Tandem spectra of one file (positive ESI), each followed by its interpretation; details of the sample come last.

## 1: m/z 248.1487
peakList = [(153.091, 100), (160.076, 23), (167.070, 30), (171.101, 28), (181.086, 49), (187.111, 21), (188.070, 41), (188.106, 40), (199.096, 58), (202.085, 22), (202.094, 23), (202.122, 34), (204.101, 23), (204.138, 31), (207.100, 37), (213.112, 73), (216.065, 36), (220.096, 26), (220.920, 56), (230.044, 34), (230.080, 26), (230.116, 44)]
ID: Composition C11H22NO5+; not identified further. This scan alone may not settle the call. Eluted at 5.4 min.

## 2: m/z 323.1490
peakList = [(175.075, 23, "C11H11O2+"), (189.091, 27, "C12H13O2+"), (199.112, 23, "C14H15O+"), (203.070, 22, "C12H11O3+"), (203.107, 36, "C13H15O2+"), (217.086, 36, "C13H13O3+"), (217.122, 36, "C14H17O2+"), (231.102, 37, "C14H15O3+"), (235.096, 22, "C13H15O4+"), (245.081, 26, "C14H13O4+"), (245.117, 43, "C15H17O3+"), (249.112, 21, "C14H17O4+"), (259.133, 40, "C16H19O3+"), (263.091, 37, "C14H15O5+"), (263.127, 31), (277.107, 29, "C15H17O5+"), (277.143, 38, "C16H21O4+"), (287.128, 22, "C17H19O4+"), (291.120, 26), (305.101, 25), (305.138, 70), (323.148, 100, "C17H23O6+ (precursor)")]
ID: Ion C17H23O6+, likely [M+H]+ of C17H22O6; structure open. Confidence 0.86. Eluted at 5.5 min.

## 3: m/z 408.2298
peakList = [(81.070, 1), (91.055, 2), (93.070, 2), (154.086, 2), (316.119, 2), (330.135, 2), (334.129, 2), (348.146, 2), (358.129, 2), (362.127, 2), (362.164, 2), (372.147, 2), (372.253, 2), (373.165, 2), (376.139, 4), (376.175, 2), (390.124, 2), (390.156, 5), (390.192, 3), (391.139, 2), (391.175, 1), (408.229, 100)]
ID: By mass alone: 154.086 C8H12NO2+, 93.070 C7H9+, 91.055 C7H7+, 81.070 C6H9+. Possible markers: 91.055 (benzyl or tropylium). Eluted at 5.4 min.

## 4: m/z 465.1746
peakList = [(215.175, 17), (215.187, 92), (281.117, 13, "C18H17O3+"), (341.138, 21), (355.154, 16, "C21H23O5+"), (369.133, 22, "C21H21O6+"), (373.129, 15, "C20H21O7+"), (383.149, 12, "C22H23O6+"), (387.108, 14, "C20H19O8+"), (387.143, 26, "C21H23O7+"), (401.160, 19, "C22H25O7+"), (405.120, 14, "C20H21O9+"), (405.155, 13, "C21H25O8+"), (415.139, 19, "C22H23O8+"), (419.169, 12), (429.155, 21, "C23H25O8+"), (429.191, 14), (433.113, 15), (433.152, 21), (447.129, 14), (447.167, 33, "C23H27O9+"), (465.175, 100, "C23H29O10+ (precursor)")]
ID: Ion C23H29O10+, likely [M+H]+ of C23H28O10; structure open. Confidence 0.78. Eluted at 5.5 min.

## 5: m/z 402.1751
peakList = [(205.087, 14, "C12H13O3+"), (216.135, 100), (247.096, 13), (261.112, 20, "C15H17O4+"), (265.107, 17, "C14H17O5+"), (289.107, 17, "C16H17O5+"), (293.102, 19, "C15H17O6+"), (307.118, 29, "C16H19O6+"), (311.113, 14, "C15H19O7+"), (321.134, 28, "C17H21O6+"), (325.128, 22, "C16H21O7+"), (335.112, 30), (339.144, 38, "C17H23O7+"), (349.128, 23, "C18H21O7+"), (353.088, 12), (353.123, 37, "C17H21O8+"), (361.128, 15), (367.102, 20), (367.139, 79, "C18H23O8+"), (367.175, 21), (385.113, 13), (385.149, 46, "C18H25O9+")]
ID: Ion C18H28NO9+, likely [M+NH4]+ of C18H24O9; structure open. Confidence 0.94. Eluted at 5.4 min.

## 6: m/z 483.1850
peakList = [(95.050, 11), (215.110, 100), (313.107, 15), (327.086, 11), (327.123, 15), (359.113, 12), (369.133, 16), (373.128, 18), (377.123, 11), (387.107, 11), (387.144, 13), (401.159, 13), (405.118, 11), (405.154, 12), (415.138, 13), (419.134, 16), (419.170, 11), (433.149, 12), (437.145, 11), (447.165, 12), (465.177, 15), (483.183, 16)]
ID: Tentative composition C23H31O11+. This ion alone may not settle the call. Eluted at 5.5 min.

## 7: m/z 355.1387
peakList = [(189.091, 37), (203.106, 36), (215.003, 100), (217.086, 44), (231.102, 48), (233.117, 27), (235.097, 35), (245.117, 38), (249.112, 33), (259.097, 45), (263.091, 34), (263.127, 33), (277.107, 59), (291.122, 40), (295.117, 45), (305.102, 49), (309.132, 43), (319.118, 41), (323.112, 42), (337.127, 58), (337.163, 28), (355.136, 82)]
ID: Mass differences fit CH4O to 323.112, 2 H2O to 319.118, CH2O2 + H2O to 291.122. Eluted at 5.4 min.

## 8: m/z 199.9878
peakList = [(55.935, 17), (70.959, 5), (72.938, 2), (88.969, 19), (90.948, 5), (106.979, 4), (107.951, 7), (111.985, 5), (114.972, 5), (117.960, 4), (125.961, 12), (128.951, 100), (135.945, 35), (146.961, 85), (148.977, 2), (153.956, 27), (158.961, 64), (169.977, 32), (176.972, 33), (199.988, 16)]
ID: Reads as inorganic or metal-containing ion. Confidence 0.80. Eluted at 5.6 min.

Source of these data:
Source given for the study: environmental samples
Method: laboratory 8
Material: algae extract 5% in marine DOM
Extract: PPL solid-phase extraction
Dataset: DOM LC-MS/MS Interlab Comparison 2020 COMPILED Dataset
